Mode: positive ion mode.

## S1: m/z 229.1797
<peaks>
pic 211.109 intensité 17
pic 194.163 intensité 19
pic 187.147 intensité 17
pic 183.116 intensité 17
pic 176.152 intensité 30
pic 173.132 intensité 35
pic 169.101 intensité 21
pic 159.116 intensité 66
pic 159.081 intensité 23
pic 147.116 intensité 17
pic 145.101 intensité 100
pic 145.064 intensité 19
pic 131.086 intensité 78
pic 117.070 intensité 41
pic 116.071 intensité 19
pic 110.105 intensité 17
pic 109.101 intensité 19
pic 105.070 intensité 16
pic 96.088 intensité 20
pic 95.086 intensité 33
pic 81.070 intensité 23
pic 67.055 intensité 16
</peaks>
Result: Likely formula C13H24O3 ([M+H]+, ion C13H25O3+). The spectrum may be mixed. Elutes at 12.0 min. Collision energy 32.
Assigned peaks: 159.116 C12H15+ (CH10O3 lost) | 147.116 C11H15+ (C2H10O3 lost) | 145.101 C11H13+ (C2H12O3 lost) | 131.086 C10H11+ (C3H14O3 lost) | 117.070 C9H9+ | 109.101 C8H13+ | 105.070 C8H9+ | 95.086 C7H11+ | 81.070 C6H9+ | 67.055 C5H7+

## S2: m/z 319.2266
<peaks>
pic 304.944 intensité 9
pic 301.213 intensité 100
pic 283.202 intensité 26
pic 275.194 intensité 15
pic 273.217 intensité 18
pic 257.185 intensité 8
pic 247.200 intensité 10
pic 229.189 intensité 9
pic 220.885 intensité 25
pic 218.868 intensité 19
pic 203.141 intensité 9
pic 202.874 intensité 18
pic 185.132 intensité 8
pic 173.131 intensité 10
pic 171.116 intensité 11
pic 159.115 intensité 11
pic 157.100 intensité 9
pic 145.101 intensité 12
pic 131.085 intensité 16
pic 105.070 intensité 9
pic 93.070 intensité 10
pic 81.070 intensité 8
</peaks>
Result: Fragments with one fitting formula: 145.101 C11H13+, 131.085 C10H11+, 105.070 C8H9+, 93.070 C7H9+, 81.070 C6H9+. Elutes at 12.0 min. Collision energy 32.

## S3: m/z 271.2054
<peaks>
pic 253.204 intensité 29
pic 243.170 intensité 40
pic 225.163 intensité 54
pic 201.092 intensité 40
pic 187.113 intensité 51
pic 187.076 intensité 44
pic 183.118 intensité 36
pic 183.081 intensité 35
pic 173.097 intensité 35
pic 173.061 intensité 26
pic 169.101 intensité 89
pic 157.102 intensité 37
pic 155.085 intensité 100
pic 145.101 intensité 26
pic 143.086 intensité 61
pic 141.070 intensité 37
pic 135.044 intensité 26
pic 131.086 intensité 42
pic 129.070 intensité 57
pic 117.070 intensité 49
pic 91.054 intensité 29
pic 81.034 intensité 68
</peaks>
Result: Losses from the precursor: C2H6O to 225.163. Fragments with one fitting formula: 155.085 C12H11+, 145.101 C11H13+, 143.086 C11H11+, 141.070 C11H9+, 131.086 C10H11+, 129.070 C10H9+, 117.070 C9H9+, 91.054 C7H7+, 81.034 C5H5O+. The spectrum may be mixed. Elutes at 12.0 min. Collision energy 32.

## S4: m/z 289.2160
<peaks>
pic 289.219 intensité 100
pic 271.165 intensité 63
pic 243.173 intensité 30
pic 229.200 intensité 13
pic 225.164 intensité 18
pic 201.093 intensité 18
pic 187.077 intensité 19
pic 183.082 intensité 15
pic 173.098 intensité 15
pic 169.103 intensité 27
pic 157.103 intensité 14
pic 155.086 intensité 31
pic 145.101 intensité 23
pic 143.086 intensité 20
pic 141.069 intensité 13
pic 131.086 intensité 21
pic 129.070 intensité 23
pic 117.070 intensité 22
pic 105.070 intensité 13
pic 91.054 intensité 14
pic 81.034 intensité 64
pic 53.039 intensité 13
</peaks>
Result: Losses from the precursor: C2H6O to 243.173. Fragments with one fitting formula: 145.101 C11H13+, 143.086 C11H11+, 131.086 C10H11+, 129.070 C10H9+, 117.070 C9H9+, 105.070 C8H9+, 91.054 C7H7+, 81.034 C5H5O+, 53.039 C4H5+. The spectrum may be mixed. Elutes at 12.0 min. Collision energy 32.

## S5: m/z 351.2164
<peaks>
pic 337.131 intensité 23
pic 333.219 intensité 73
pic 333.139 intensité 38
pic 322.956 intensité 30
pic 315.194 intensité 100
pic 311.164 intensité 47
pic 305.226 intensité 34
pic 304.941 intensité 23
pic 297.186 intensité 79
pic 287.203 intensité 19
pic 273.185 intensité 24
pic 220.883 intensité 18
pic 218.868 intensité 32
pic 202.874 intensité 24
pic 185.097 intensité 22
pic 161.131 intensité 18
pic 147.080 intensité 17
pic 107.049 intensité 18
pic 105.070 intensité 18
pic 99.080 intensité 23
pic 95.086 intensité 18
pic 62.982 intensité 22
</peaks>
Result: Fragments with one fitting formula: 107.049 C7H7O+, 105.070 C8H9+, 99.080 C6H11O+, 95.086 C7H11+. Elutes at 12.0 min. Collision energy 32.

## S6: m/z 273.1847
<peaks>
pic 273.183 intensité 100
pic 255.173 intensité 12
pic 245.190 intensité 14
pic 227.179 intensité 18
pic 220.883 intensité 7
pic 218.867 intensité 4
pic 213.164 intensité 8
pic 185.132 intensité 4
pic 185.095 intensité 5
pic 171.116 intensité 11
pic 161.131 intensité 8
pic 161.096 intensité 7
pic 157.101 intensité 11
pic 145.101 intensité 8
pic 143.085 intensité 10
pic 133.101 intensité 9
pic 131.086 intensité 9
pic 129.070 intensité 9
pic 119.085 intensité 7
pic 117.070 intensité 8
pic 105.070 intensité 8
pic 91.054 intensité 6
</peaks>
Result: Losses from the precursor: H2O to 255.173, CO to 245.190, CH2O2 to 227.179, C2H4O2 to 213.164. Fragments with one fitting formula: 157.101 C12H13+, 145.101 C11H13+, 143.085 C11H11+, 133.101 C10H13+, 131.086 C10H11+, 129.070 C10H9+, 119.085 C9H11+, 117.070 C9H9+, 105.070 C8H9+, 91.054 C7H7+. Elutes at 12.0 min. Collision energy 32.

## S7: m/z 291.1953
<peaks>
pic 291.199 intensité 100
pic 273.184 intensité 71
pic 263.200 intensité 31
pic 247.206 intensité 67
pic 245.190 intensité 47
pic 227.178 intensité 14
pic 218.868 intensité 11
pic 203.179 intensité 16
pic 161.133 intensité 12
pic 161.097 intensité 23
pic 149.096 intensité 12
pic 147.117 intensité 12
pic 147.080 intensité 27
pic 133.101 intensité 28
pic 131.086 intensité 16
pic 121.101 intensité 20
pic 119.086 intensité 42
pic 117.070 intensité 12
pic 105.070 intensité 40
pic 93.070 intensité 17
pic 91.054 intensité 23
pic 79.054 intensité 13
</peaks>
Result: Losses from the precursor: H2O to 273.184, CO to 263.200, CO2 to 247.206, CH2O2 to 245.190. Fragments with one fitting formula: 161.133 C12H17+, 149.096 C10H13O+, 147.117 C11H15+, 133.101 C10H13+, 131.086 C10H11+, 121.101 C9H13+, 119.086 C9H11+, 117.070 C9H9+, 105.070 C8H9+, 93.070 C7H9+, 91.054 C7H7+, 79.054 C6H7+. Elutes at 12.0 min. Collision energy 32.

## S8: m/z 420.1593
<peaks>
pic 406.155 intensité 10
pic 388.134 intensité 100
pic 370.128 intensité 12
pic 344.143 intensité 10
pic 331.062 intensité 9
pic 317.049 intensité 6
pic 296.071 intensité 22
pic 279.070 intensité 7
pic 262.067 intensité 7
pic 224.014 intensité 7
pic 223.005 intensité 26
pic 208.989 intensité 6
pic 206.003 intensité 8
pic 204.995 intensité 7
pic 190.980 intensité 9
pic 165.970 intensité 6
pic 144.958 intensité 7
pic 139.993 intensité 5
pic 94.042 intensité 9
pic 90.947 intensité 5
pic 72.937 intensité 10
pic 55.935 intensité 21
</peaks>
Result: Likely iron adduct ion: FeC18H35NO4Cl+. Elutes at 12.0 min. Collision energy 32.

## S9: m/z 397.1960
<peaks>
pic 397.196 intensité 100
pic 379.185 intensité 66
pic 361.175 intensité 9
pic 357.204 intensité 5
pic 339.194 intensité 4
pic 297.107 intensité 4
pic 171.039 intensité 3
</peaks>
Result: Losses from the precursor: H2O to 379.185, 2 H2O to 361.175. Elutes at 12.0 min. Collision energy 32.

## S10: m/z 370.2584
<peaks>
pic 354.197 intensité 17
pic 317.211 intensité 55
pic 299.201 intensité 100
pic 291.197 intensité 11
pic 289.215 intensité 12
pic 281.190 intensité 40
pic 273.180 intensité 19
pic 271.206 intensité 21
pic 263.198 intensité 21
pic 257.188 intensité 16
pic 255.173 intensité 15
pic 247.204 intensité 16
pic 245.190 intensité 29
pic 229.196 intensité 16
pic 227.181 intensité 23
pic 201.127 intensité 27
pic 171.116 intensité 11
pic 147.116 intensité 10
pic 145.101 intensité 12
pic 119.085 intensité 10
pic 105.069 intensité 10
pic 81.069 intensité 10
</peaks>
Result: [M+NH4]+ of C20H32O5; probably Prostaglandin E2, CCCCCC(O)C=CC1C(O)CC(=O)C1CC=CCCCC(=O)O or a near isomer. Likely class: Fatty Acyls. Elutes at 12.0 min. Collision energy 32.
Assigned peaks: 317.211 C20H29O3+ (2 H2O + NH3 lost) | 299.201 C20H27O2+ (H9NO3 lost) | 291.197 C18H27O3+ (C2H9NO2 lost) | 281.190 C20H25O+ (H11NO4 lost) | 271.206 C19H27O+ (CH9NO4 lost) | 245.190 C17H25O+ | 229.196 C17H25+ | 227.181 C17H23+ | 201.127 C14H17O+ | 171.116 C13H15+ | 147.116 C11H15+ | 145.101 C11H13+ | 119.085 C9H11+ | 105.069 C8H9+ | 81.069 C6H9+
Candidates for C20H32O5 [M+NH4]+, with the chance of each: Prostaglandin E2, CCCCCC(O)C=CC1C(O)CC(=O)C1CC=CCCCC(=O)O: 0.49 | CCCCCC=CCC1C(=O)CC(O)C1C=CC(O)CCCC(=O)O: 0.09 | none of these: 0.42

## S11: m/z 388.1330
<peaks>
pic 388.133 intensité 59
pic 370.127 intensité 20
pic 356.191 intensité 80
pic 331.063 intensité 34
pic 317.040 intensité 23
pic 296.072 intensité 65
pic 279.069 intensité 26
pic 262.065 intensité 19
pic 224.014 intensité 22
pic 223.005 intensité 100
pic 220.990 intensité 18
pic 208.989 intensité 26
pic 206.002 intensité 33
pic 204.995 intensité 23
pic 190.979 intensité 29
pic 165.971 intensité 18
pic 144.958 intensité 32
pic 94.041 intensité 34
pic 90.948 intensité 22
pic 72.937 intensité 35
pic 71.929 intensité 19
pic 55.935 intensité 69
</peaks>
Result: Likely iron adduct ion: FeC17H31NO3Cl+. Elutes at 12.0 min. Collision energy 32.

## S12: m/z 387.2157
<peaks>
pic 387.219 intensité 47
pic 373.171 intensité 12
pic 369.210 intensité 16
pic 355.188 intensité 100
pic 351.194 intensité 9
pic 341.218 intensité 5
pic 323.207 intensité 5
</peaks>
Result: Likely formula C21H32O5 ([M+Na]+, ion C21H32NaO5+). This scan alone may not settle the call. Elutes at 12.0 min. Collision energy 32.
Assigned peaks: 387.219 precursor | 355.188 C20H28NaO4+ (CH4O lost)
Candidates for C21H32O5 [M+Na]+, with the chance of each: Hericenol D, COCc1c(CO)cc(OC)c(CC=C(C)CC=CC(C)(C)OC)c1O: 0.10 | COC(C)(C)C(O)CCC(C)C1CCC(C)c2c(O)cc(C(=O)O)cc21: 0.05 | COCc1c(CO)cc(OC)c(CC=C(C)CC(C=C(C)C)OC)c1O: 0.03 | none of these: 0.82

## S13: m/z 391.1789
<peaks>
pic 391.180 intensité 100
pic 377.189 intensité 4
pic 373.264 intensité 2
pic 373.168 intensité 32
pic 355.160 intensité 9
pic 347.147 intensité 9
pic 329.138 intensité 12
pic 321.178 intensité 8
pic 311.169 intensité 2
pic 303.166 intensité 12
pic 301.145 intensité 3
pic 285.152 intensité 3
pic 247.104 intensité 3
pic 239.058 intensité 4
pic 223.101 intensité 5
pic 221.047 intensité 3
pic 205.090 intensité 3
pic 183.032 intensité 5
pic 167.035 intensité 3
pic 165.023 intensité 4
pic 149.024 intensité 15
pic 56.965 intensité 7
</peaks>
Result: Losses from the precursor: H2O to 373.168. Elutes at 12.0 min. Collision energy 32.

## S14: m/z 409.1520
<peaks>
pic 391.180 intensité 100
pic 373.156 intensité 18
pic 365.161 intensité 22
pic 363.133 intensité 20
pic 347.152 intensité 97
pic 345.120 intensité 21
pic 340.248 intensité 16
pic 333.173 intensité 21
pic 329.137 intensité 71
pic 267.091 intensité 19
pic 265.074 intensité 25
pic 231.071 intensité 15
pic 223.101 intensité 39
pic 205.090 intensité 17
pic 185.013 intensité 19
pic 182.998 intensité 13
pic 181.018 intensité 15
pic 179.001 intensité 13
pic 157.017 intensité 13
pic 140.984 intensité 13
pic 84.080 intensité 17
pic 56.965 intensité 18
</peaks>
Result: Fragments with one fitting formula: 84.080 C5H10N+. Elutes at 12.0 min. Collision energy 32.

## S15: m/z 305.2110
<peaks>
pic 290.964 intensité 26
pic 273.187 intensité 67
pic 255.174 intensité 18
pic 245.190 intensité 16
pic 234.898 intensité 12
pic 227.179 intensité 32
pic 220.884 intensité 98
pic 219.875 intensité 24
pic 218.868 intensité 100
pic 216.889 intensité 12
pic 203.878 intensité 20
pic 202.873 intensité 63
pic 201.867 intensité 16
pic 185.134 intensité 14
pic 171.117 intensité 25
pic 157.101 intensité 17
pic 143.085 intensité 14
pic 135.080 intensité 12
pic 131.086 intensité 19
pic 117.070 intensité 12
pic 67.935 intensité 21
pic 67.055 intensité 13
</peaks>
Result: The ion is C19H29O3+. This ion alone may not settle the call. The spectrum may be mixed. Elutes at 12.0 min. Collision energy 32.

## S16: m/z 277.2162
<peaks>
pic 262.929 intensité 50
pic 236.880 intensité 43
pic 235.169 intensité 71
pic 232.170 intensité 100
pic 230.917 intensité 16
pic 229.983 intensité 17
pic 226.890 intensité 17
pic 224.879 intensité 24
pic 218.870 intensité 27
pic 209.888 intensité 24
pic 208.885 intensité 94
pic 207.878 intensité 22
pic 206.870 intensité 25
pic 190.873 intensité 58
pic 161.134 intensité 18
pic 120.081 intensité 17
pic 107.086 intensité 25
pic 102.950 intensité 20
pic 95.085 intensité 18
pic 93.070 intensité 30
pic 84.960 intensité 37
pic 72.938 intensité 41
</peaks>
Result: Losses from the precursor: C3H6 to 235.169. Fragments with one fitting formula: 107.086 C8H11+, 95.085 C7H11+, 93.070 C7H9+. The spectrum may be mixed. Elutes at 12.1 min. Collision energy 32.

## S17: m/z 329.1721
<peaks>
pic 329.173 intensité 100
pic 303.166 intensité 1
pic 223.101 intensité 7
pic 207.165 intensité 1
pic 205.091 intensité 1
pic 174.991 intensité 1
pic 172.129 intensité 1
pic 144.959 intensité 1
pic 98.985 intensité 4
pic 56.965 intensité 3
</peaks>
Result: Best ion formula, uncertain: C18H26NaO4+. This scan alone may not settle the call. Elutes at 12.1 min. Collision energy 32.

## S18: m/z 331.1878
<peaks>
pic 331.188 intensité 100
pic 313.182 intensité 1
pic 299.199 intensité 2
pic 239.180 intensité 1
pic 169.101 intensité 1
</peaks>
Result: The ion is C18H28NaO4+. Elutes at 12.1 min. Collision energy 32.

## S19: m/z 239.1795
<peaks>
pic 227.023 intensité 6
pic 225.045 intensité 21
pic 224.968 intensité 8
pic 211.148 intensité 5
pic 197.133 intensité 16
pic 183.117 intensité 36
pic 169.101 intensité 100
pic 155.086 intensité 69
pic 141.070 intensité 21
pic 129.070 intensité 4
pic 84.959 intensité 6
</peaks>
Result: Losses from the precursor: C4H8 to 183.117. Candidate ion formulas, none certain: C18H23+ 0.91. Under C18H23+: fragments: 211.148 C16H19+, 197.133 C15H17+, 183.117 C14H15+, 169.101 C13H13+, 155.086 C12H11+, 141.070 C11H9+, 129.070 C10H9+. The spectrum may be mixed. Elutes at 12.1 min. Collision energy 32.

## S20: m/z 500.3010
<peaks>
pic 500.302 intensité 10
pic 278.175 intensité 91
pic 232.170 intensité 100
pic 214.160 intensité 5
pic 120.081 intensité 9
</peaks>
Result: The ion is C29H42NO6+. This scan alone may not settle the call. Elutes at 12.1 min. Collision energy 32.
Assigned peaks: 500.302 precursor | 278.175 C16H24NO3+ | 232.170 C15H22NO+ | 214.160 C15H20N+ | 120.081 C8H10N+

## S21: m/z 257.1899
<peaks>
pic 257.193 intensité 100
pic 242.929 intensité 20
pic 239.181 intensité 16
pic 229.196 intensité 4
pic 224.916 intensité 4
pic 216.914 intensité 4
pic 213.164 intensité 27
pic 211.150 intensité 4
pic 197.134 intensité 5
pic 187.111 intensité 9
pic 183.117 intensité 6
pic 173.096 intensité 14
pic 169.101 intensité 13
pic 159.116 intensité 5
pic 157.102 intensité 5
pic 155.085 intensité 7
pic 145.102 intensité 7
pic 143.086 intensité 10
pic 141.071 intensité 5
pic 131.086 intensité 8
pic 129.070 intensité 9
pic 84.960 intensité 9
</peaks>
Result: Losses from the precursor: H2O to 239.181, CO to 229.196. Fragments with one fitting formula: 169.101 C13H13+, 157.102 C12H13+, 155.085 C12H11+, 131.086 C10H11+, 129.070 C10H9+. Elutes at 12.1 min. Collision energy 32.

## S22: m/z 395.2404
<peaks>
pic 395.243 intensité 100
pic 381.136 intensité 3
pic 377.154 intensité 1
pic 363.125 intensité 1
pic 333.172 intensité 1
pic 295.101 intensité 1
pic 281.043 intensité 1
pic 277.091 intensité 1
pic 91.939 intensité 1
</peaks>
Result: Best ion formula, uncertain: C20H36NaO6+. This ion alone may not settle the call. Elutes at 12.1 min. Collision energy 32.

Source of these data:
Organism or sample type: Homo sapiens
Mass spectrometer: Thermo Q Exactive HF-X Orbitrap
Run details: birth outcome: Live birth; material: seminal plasma; clinical group: normal semen quality; chromatography: Reversed phase; Acquity UPLC HSS T3 C18 (100 x 2.1mm, 1.8um); seminal quality: NSQ
Title: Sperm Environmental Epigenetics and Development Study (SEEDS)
